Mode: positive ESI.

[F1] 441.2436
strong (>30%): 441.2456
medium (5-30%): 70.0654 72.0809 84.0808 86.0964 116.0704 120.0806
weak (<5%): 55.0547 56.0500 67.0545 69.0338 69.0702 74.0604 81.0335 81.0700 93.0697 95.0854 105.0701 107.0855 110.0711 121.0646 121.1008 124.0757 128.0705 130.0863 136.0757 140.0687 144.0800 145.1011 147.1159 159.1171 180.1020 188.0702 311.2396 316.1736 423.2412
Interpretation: Tentative formulas, best first: C18H37N2O10+, score 0.17. Low-mass fragments fit 86.0964 C5H12N+, 84.0808 C5H10N+, 70.0654 C4H8N+. Retention 175 s.

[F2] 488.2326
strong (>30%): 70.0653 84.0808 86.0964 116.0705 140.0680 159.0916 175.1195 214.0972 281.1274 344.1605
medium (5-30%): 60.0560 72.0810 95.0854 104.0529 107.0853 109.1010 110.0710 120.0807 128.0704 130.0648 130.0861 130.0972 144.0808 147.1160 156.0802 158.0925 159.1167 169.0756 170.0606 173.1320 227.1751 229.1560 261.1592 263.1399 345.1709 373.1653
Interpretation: Ion C20H34N5O9+, likely [M+H]+ of C20H33N5O9; structure open. A better scan would help confirm this. Retention 176 s.
Ranked candidates for C20H33N5O9 [M+H]+: Ac-SDKP, CC(=O)NC(CO)C(=O)NC(CC(=O)O)C(=O)NC(CCCCN)C(=O)N1CCCC1C(=O)O (37%); other (63%)

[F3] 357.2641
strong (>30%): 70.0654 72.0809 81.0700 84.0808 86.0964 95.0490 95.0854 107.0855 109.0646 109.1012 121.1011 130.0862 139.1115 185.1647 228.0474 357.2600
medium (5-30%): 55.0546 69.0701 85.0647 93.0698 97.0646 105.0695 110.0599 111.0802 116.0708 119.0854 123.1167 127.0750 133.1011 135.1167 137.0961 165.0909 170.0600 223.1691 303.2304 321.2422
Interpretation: Losses from the precursor: 2 H2O to 321.2422. Low-mass fragments fit 95.0854 C7H11+, 86.0964 C5H12N+, 84.0808 C5H10N+. Retention 176 s.

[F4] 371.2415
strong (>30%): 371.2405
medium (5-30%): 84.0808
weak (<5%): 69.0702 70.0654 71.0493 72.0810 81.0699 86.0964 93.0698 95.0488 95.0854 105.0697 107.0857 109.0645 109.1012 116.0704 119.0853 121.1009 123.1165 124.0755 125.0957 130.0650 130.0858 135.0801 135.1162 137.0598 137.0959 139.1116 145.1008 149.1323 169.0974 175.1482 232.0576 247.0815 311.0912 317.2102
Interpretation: Losses from the precursor: 3 H2O to 317.2102. Low-mass fragments fit 86.0964 C5H12N+, 84.0808 C5H10N+, 70.0654 C4H8N+. Retention 177 s.

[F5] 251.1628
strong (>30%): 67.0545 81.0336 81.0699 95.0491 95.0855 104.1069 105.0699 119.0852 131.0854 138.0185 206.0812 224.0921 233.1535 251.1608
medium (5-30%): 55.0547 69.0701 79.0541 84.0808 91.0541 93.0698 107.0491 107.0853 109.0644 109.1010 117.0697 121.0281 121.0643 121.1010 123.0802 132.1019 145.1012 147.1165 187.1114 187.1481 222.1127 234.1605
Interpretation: Losses from the precursor: H2O to 233.1535, CH2O2 + H2O to 187.1481. Low-mass fragments fit 104.1069 C5H14NO+, 81.0699 C6H9+, 81.0336 C5H5O+. Retention 177 s.

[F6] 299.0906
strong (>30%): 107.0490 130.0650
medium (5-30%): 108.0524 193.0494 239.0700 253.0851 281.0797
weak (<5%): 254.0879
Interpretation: Peaks explained: 281.0797 C17H13O4+, 253.0851 C16H13O3+, 239.0700 C15H11O3+, 193.0494 C10H9O4+, 107.0490 C7H7O+. Ion C17H15O5+, likely [M+H]+ of C17H14O5; structure open. Retention 177 s.
Ranked candidates for C17H14O5 [M+H]+: O=C1C=C(c2ccc(O)cc2O)C(Cc2ccc(O)cc2)O1 (50%); Eutypoid D, O=C1OCC(Cc2ccc(O)cc2)=C1c1cc(O)cc(O)c1 (4%); O=C(O)C=C1c2ccc(O)cc2OC1Cc1ccc(O)cc1 (4%); other (42%)

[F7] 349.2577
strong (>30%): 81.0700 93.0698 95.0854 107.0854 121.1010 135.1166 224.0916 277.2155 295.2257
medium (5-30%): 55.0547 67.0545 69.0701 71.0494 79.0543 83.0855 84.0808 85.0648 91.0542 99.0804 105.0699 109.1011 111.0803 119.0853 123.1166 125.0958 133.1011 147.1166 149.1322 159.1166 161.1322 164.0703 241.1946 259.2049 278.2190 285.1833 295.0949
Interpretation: Losses from the precursor: 3 H2O to 295.2257. Low-mass fragments fit 135.1166 C10H15+, 95.0854 C7H11+, 81.0700 C6H9+. Retention 177 s.

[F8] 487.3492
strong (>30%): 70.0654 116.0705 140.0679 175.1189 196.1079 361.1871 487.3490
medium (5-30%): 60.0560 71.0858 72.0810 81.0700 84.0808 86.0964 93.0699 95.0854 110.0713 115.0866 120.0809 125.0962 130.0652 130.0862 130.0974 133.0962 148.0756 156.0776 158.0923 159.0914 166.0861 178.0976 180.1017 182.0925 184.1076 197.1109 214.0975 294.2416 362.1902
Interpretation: [M+Na]+ of C27H48N2O4; probably 1,3-diaminopropane-CA, CC(CCC(=O)NCCCN)C1CCC2C3C(O)CC4CC(O)CCC4(C)C3CC(O)C12C or a near isomer. This ion alone may not settle the call. Retention 178 s.

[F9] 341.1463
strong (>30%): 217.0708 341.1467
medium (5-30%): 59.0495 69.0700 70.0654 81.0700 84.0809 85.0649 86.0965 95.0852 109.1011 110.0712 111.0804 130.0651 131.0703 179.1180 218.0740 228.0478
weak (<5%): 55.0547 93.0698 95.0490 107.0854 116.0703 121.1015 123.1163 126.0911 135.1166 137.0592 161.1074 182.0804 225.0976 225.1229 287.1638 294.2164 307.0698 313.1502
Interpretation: Tentative composition C17H22N2NaO4+. This ion alone may not settle the call. Retention 179 s.

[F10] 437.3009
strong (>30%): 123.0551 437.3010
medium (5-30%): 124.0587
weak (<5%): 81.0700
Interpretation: Tentative formulas, best first: C24H41N2O5+, score 0.60. Retention 179 s.

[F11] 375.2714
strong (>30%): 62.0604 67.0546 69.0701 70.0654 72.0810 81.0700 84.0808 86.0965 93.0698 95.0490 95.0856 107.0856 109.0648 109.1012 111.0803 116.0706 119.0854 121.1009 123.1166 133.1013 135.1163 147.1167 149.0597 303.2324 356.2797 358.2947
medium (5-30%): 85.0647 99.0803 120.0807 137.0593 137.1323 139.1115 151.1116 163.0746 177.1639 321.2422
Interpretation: Low-mass fragments fit 109.1012 C8H13+, 95.0856 C7H11+, 81.0700 C6H9+. Retention 180 s.

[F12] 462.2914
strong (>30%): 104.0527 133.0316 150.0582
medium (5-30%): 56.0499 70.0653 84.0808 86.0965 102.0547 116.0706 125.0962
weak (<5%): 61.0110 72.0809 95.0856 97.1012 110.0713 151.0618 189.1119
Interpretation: Fragments: 150.0582 C5H12NO2S+, 133.0316 C5H9O2S+, 104.0527 C4H10NS+, 56.0499 C3H6N+. Tentative composition C23H44NO6S+. Retention 180 s.

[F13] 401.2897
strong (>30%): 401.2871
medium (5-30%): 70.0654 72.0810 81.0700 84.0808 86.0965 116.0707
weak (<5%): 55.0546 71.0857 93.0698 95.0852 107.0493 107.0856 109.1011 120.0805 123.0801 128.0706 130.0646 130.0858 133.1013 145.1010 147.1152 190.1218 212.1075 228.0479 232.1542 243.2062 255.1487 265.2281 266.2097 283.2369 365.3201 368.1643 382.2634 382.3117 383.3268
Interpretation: Tentative formulas, best first: C23H37N4O2+, score 0.12. Low-mass fragments fit 86.0965 C5H12N+, 84.0808 C5H10N+, 72.0810 C4H10N+. Retention 180 s.

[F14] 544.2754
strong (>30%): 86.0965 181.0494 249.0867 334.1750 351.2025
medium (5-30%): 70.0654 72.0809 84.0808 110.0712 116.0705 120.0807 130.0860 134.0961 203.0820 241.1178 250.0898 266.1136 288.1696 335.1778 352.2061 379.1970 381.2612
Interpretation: Low-mass fragments fit 86.0965 C5H12N+, 84.0808 C5H10N+, 70.0654 C4H8N+. Retention 181 s.

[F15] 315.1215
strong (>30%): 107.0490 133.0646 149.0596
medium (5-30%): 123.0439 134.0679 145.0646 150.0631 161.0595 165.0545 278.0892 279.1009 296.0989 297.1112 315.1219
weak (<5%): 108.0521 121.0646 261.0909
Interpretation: Main product ions: 149.0596 C9H9O2+, 133.0646 C9H9O+, 123.0439 C7H7O2+, 107.0490 C7H7O+. Tentatively 6-Hydroxyenterolactone, O=C1OCC(Cc2cccc(O)c2)C1Cc1cc(O)ccc1O or a related isomer (C18H18O5, [M+H]+). Retention 181 s.
Ranked candidates for C18H18O5 [M+H]+: 5-Hydroxyenterolactone, O=C1OCC(Cc2cccc(O)c2)C1Cc1cc(O)cc(O)c1 (26%); 4'-Hydroxyenterolactone, O=C1OCC(Cc2ccc(O)c(O)c2)C1Cc1cccc(O)c1 (10%); 4-Hydroxyenterolactone, O=C1OCC(Cc2cccc(O)c2)C1Cc1ccc(O)c(O)c1 (8%); 6'-Hydroxyenterolactone, O=C1OCC(Cc2cc(O)ccc2O)C1Cc1cccc(O)c1 (4%); 6-Hydroxyenterolactone, O=C1OCC(Cc2cccc(O)c2)C1Cc1cc(O)ccc1O (4%); other (48%)

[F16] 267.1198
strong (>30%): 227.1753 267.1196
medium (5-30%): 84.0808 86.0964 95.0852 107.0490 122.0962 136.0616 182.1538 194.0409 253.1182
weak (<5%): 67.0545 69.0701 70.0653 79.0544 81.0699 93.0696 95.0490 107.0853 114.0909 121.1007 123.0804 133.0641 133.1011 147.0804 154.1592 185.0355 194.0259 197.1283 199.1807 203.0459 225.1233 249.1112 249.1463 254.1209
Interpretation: Low-mass fragments fit 122.0962 C8H12N+, 86.0964 C5H12N+, 84.0808 C5H10N+. Retention 182 s.

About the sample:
Organism or sample type: Mus musculus
MS platform: Q Exactive
Sample: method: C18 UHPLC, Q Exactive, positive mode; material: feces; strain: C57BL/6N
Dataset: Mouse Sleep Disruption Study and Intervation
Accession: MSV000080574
